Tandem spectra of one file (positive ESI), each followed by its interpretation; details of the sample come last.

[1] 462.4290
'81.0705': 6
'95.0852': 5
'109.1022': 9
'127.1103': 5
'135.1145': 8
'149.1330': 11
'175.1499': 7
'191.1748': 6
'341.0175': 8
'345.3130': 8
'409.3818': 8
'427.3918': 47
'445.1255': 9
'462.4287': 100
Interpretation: Neutral losses: H2O + NH3 to 427.3918. Fragments with one fitting formula: 149.1330 C11H17+, 95.0852 C7H11+, 81.0705 C6H9+. Formula candidates: C30H56NO2+ (score 0.44, explains 46%). Elutes at 5.2 min.

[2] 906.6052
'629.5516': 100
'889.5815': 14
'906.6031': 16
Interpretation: A weak lead: PI 38:3, C47H85O13P, [M+NH4]+. Estimated probability 0.50. Elutes at 6.3 min.
Fragment ions: 629.5516 = C41H73O4+ | 889.5815 = C47H86O13P+ (loss of NH3) | 906.6031 = precursor

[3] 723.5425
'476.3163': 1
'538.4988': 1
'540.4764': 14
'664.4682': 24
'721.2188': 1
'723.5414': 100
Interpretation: Probably SM 34:2;O2, C39H77N2O6P, as [M+Na]+. Estimated probability 0.72. Elutes at 5.3 min.
Fragment ions: 538.4988 = C37H64NO+ | 664.4682 = C36H68NNaO6P+ (loss of C3H9N) | 723.5414 = precursor

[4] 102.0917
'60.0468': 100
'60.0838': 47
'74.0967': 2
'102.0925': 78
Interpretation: Ion formula probably C5H12NO+. Elutes at 5.0 min.

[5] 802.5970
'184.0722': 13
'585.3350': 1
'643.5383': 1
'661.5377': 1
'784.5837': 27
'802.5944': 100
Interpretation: Ion C44H85NO9P+, likely [M+H]+ of C44H84NO9P; structure open. Likely class: Glycerophospholipids. Estimated probability 0.80. Elutes at 4.9 min.
Fragment ions: 184.0722 = C5H15NO4P+ | 784.5837 = C44H83NO8P+ (loss of H2O) | 802.5944 = precursor

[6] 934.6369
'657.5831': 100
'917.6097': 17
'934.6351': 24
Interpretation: Ion formula probably C49H93NO13P+. Likely class: Glycerophospholipids. Estimated probability 0.72. Elutes at 6.9 min.
Fragment ions: 917.6097 = C49H90O13P+ (loss of NH3) | 934.6351 = precursor

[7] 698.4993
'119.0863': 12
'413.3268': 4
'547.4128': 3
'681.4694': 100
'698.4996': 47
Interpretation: Ion formula probably C42H68NO7+. Estimated probability 0.58. Elutes at 6.1 min.
Candidates for C42H64O7 [M+NH4]+, with the chance of each: CCCCCCCCCCCCCCCCCC(=O)OCC(O)C1OC(c2ccc(C)c(C)c2)OC2COC(c3ccc(C)c(C)c3)OC21, p=14% | other, p=86%
Fragment ions: 119.0863 = C9H11+ | 413.3268 = C24H45O5+ | 681.4694 = C42H65O7+ (loss of NH3) | 698.4996 = precursor

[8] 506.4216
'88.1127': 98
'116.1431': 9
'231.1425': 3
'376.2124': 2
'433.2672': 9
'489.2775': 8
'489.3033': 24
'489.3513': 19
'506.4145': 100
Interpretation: Fragments with one fitting formula: 116.1431 C7H18N+, 88.1127 C5H14N+. Formula candidates: C31H56NO4+ (score 0.49, explains 40%). Elutes at 5.0 min.

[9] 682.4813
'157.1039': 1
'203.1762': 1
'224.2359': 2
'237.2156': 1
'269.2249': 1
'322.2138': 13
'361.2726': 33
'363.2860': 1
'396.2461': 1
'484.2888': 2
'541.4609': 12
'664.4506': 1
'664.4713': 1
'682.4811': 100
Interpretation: Ion formula probably C38H69NO7P+. Elutes at 5.7 min.
Fragment ions: 224.2359 = C15H30N+ | 269.2249 = C20H29+ | 322.2138 = C15H33NO4P+ | 361.2726 = C23H37O3+ | 541.4609 = C36H61O3+ | 682.4811 = precursor

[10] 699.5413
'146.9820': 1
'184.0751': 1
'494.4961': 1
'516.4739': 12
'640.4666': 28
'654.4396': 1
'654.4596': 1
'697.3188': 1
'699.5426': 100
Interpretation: Ion C37H77N2NaO6P+, likely [M+Na]+ of C37H77N2O6P; structure open. Estimated probability 0.96. Elutes at 5.4 min.
Fragment ions: 146.9820 = C2H5NaO4P+ | 516.4739 = C32H63NNaO2+ | 640.4666 = C34H68NNaO6P+ (loss of C3H9N) | 699.5426 = precursor

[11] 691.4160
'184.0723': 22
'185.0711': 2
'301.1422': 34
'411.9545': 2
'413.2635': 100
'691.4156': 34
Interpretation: Ion C40H60NaO8+, likely [M+Na]+ of C40H60O8; structure open. Estimated probability 0.75. Elutes at 5.0 min.
Fragment ions: 184.0723 = C9H12O4+• | 413.2635 = C24H38NaO4+ | 691.4156 = precursor

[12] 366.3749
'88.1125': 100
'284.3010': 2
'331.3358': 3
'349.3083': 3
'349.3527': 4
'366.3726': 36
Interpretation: Tentatively N-pentylnonadec-9-enamide, CCCCCCCCCC=CCCCCCCCC(=O)NCCCCC or a related isomer (C24H47NO, [M+H]+). Estimated probability 0.51. Elutes at 5.4 min.
Candidates for C24H47NO [M+H]+, with the chance of each: N-pentylnonadec-9-enamide, CCCCCCCCCC=CCCCCCCCC(=O)NCCCCC, p=16% | other, p=84%
Fragment ions: 88.1125 = C5H14N+ | 366.3726 = precursor

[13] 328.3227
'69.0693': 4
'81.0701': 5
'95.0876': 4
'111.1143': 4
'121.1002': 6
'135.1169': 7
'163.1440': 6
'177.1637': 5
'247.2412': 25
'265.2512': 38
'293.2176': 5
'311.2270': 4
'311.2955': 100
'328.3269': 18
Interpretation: Probably FA 18:1 ethyl ester, C20H38O2, as [M+NH4]+. Estimated probability 0.72. Elutes at 5.3 min.
Fragment ions: 69.0693 = C5H9+ | 81.0701 = C6H9+ | 121.1002 = C9H13+ | 135.1169 = C10H15+ | 177.1637 = C13H21+ | 247.2412 = C18H31+ (loss of C2H11NO2) | 265.2512 = C18H33O+ (loss of C2H9NO) | 311.2955 = C20H39O2+ (loss of NH3)

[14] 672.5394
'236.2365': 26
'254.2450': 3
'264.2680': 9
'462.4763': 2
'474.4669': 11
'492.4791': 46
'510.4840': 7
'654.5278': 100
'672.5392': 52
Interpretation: Probably HexCer 32:1;O2, C38H73NO8, as [M+H]+. Estimated probability 0.78. Elutes at 5.5 min.
Fragment ions: 236.2365 = C16H30N+ | 264.2680 = C18H34N+ | 474.4669 = C32H60NO+ | 492.4791 = C32H62NO2+ | 654.5278 = C38H72NO7+ (loss of H2O) | 672.5392 = precursor

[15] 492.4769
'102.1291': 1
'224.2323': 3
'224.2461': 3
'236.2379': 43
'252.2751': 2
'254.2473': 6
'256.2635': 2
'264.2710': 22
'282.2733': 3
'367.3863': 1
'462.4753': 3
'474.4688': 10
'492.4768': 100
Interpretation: A weak lead: Cer 32:1;O2, C32H63NO3, [M+H-H2O]+. This ion alone may not settle the call. Estimated probability 0.57. Elutes at 6.2 min.
Fragment ions: 236.2379 = C16H30N+ | 254.2473 = C16H32NO+ | 256.2635 = C16H34NO+ | 474.4688 = C32H60NO+ (loss of H2O) | 492.4768 = precursor

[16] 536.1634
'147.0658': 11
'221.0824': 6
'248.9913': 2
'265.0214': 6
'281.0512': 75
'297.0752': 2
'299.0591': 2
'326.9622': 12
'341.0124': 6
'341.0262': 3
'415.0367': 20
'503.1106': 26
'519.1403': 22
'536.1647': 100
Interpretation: Likely siloxane background ion. Estimated probability 0.95. Elutes at 6.9 min.

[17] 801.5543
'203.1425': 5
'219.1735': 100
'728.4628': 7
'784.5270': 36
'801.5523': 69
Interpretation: [M+NH4]+ of C48H69N3O6; best candidate, uncertain: Irganox 3114, CC(C)(C)c1cc(Cn2c(=O)n(Cc3cc(C(C)(C)C)c(O)c(C(C)(C)C)c3)c(=O)n(Cc3cc(C(C)(C)C)c(O)c(C(C)(C)C)c3)c2=O)cc(C(C)(C)C)c1O. Likely class: Benzene and substituted derivatives. Estimated probability 0.66. Elutes at 5.7 min.
Candidates for C48H69N3O6 [M+NH4]+, with the chance of each: Irganox 3114, CC(C)(C)c1cc(Cn2c(=O)n(Cc3cc(C(C)(C)C)c(O)c(C(C)(C)C)c3)c(=O)n(Cc3cc(C(C)(C)C)c(O)c(C(C)(C)C)c3)c2=O)cc(C(C)(C)C)c1O, p=66% | other, p=34%
Fragment ions: 203.1425 = C14H19O+ | 219.1735 = C15H23O+ | 728.4628 = C44H62N3O6+ (loss of C4H11N) | 784.5270 = C48H70N3O6+ (loss of NH3) | 801.5523 = precursor

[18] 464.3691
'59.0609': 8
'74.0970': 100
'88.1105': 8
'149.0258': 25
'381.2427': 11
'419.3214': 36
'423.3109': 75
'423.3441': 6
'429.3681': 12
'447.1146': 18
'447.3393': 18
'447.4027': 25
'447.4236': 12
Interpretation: Fragments with one fitting formula: 74.0970 C4H12N+, 59.0609 C2H7N2+. Elutes at 5.0 min.

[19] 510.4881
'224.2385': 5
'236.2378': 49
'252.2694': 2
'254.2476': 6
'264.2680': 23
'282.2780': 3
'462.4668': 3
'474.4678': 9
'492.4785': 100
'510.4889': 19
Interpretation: A weak lead: Cer 32:1;O2, C32H63NO3, [M+H]+. Estimated probability 0.65. Elutes at 6.2 min.
Fragment ions: 236.2378 = C16H30N+ | 254.2476 = C16H32NO+ | 264.2680 = C18H34N+ | 474.4678 = C32H60NO+ (loss of 2 H2O) | 492.4785 = C32H62NO2+ (loss of H2O) | 510.4889 = precursor

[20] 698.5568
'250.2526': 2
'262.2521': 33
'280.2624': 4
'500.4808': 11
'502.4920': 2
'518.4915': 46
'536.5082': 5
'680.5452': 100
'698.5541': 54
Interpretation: A weak lead: HexCer 34:2;O2, C40H75NO8, [M+H]+. Estimated probability 0.52. Elutes at 5.6 min.
Fragment ions: 262.2521 = C18H32N+ | 500.4808 = C34H62NO+ | 518.4915 = C34H64NO2+ | 680.5452 = C40H74NO7+ (loss of H2O) | 698.5541 = precursor

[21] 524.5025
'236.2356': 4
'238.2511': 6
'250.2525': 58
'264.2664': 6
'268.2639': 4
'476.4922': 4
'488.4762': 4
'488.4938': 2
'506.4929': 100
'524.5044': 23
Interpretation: A weak lead: Cer 33:1;O2, C33H65NO3, [M+H]+. Estimated probability 0.52. Elutes at 6.6 min.
Fragment ions: 250.2525 = C17H32N+ | 506.4929 = C33H64NO2+ (loss of H2O) | 524.5044 = precursor

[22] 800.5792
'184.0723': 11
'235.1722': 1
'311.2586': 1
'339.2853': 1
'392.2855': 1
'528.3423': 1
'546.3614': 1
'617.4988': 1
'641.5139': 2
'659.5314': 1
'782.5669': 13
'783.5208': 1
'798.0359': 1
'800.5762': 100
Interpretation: A weak lead: PC 36:3;O, C44H82NO9P, [M+H]+. Estimated probability 0.57. Elutes at 5.1 min.
Fragment ions: 184.0723 = C5H15NO4P+ | 311.2586 = C19H35O3+ | 528.3423 = C28H51NO6P+ | 782.5669 = C44H81NO8P+ (loss of H2O) | 800.5762 = precursor

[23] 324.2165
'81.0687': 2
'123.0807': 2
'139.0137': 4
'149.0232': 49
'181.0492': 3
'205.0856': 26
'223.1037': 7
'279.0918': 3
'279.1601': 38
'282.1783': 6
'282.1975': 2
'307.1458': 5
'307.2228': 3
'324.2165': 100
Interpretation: Ion formula probably C18H30NO4+. This spectrum alone may not be enough to confirm it. Estimated probability 0.59. Elutes at 5.0 min.
Candidates for C18H26O4 [M+NH4]+, with the chance of each: Dipentyl phthalate, CCCCCOC(=O)c1ccccc1C(=O)OCCCCC, p=21% | other, p=79%
Fragment ions: 149.0232 = C8H5O3+ | 181.0492 = C9H9O4+ | 279.1601 = C16H23O4+ (loss of C2H7N) | 324.2165 = precursor

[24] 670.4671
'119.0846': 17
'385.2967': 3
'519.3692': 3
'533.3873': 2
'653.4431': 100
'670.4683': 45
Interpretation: Ion C40H64NO7+, likely [M+NH4]+ of C40H60O7; structure open. Estimated probability 0.79. Elutes at 5.4 min.
Candidates for C40H60O7 [M+NH4]+, with the chance of each: CCCCCCCCCCCCCCCCCC(=O)OCC(O)C1OC(c2ccc(C)cc2)OC2COC(c3ccc(C)cc3)OC21, p=30% | CCCCCCCCCCCCCCCCCC(=O)OCC(O)C1OC(c2ccc(C)c(C)c2)OC2COC(c3ccccc3)OC21 (in silico), p=3% | CCCCCCCCCCCCCCCC(=O)OCC(O)C1OC(c2ccc(CC)cc2)OC2COC(c3ccc(CC)cc3)OC21 (in silico), p=3% | other, p=64%
Fragment ions: 119.0846 = C9H11+ | 653.4431 = C40H61O7+ (loss of NH3) | 670.4683 = precursor

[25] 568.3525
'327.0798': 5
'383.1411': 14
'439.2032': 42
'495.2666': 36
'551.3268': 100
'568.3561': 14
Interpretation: Ion C34H51NO4P+, likely [M+NH4]+ of C34H47O4P; structure open. Estimated probability 0.90. Elutes at 5.6 min.
Candidates for C34H47O4P [M+NH4]+, with the chance of each: bis(2,4-ditert-butylphenyl) phenyl phosphate, CC(C)(C)c1ccc(OP(=O)(Oc2ccccc2)Oc2ccc(C(C)(C)C)cc2C(C)(C)C)c(C(C)(C)C)c1, p=22% | CC(C)(C)c1ccc(OP(=O)(Oc2ccc(C(C)(C)C)cc2)Oc2ccc(C(C)(C)C)cc2C(C)(C)C)cc1 (in silico), p=12% | other, p=66%
Fragment ions: 383.1411 = C22H24O4P+ | 439.2032 = C26H32O4P+ | 495.2666 = C30H40O4P+ (loss of C4H11N) | 551.3268 = C34H48O4P+ (loss of NH3) | 568.3561 = precursor

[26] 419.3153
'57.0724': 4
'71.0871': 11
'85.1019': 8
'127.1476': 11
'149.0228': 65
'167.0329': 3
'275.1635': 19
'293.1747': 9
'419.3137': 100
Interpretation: Likely Diisononyl phthalate, CC(C)CCCCCCOC(=O)c1ccccc1C(=O)OCCCCCCC(C)C or a close isomer (C26H42O4, [M+H]+). Likely class: Benzene and substituted derivatives. Estimated probability 0.76. Elutes at 4.9 min.
Candidates for C26H42O4 [M+H]+, with the chance of each: Diisononyl phthalate, CC(C)CCCCCCOC(=O)c1ccccc1C(=O)OCCCCCCC(C)C, p=76% | Bis(3,5,5-trimethylhexyl) phthalate, CC(CCOC(=O)c1ccccc1C(=O)OCCC(C)CC(C)(C)C)CC(C)(C)C, p=8% | other, p=16%
Fragment ions: 85.1019 = C6H13+ | 127.1476 = C9H19+ | 149.0228 = C8H5O3+ | 167.0329 = C8H7O4+ | 275.1635 = C17H23O3+ | 293.1747 = C17H25O4+ | 419.3137 = precursor

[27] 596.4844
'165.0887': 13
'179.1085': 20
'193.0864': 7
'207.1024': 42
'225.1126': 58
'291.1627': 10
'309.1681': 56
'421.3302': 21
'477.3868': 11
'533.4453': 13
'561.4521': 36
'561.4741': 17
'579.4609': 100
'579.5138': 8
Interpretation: Ion formula probably C35H66NO6+. Estimated probability 0.66. Elutes at 6.4 min.
Fragment ions: 193.0864 = C11H13O3+ | 207.1024 = C12H15O3+ | 225.1126 = C12H17O4+ | 309.1681 = C17H25O5+ | 421.3302 = C26H45O4+ | 533.4453 = C33H59NO4+• | 561.4521 = C35H61O5+ (loss of H2O + NH3) | 561.4741 = C35H63NO4+• | 579.4609 = C35H63O6+ (loss of NH3)

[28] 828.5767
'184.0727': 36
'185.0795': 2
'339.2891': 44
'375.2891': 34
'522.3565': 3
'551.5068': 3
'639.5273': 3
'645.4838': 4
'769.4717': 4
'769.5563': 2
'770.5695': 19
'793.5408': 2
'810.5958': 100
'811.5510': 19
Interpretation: Ion formula probably C45H83NO10P+. Estimated probability 0.61. Elutes at 5.7 min.
Fragment ions: 184.0727 = C5H15NO4P+ | 339.2891 = C21H39O3+ | 375.2891 = C24H39O3+ | 770.5695 = C43H81NO8P+ (loss of C2H2O2) | 811.5510 = C45H80O10P+ (loss of NH3)

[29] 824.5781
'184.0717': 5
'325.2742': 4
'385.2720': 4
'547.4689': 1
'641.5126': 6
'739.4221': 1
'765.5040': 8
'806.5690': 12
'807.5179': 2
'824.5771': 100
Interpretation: Probably PC 36:2;O, C44H84NO9P, as [M+Na]+. This ion alone may not settle the call. Estimated probability 0.74. Elutes at 4.9 min.
Fragment ions: 325.2742 = C20H37O3+ | 765.5040 = C41H75NaO9P+ (loss of C3H9N) | 806.5690 = C44H82NNaO8P+ (loss of H2O) | 824.5771 = precursor

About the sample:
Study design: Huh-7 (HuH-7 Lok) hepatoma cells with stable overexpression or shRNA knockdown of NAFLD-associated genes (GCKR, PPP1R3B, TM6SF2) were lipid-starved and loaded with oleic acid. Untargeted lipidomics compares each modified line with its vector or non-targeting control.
This injection: method: positive mode QTOF lipidomics; run type: pooled QC
Study: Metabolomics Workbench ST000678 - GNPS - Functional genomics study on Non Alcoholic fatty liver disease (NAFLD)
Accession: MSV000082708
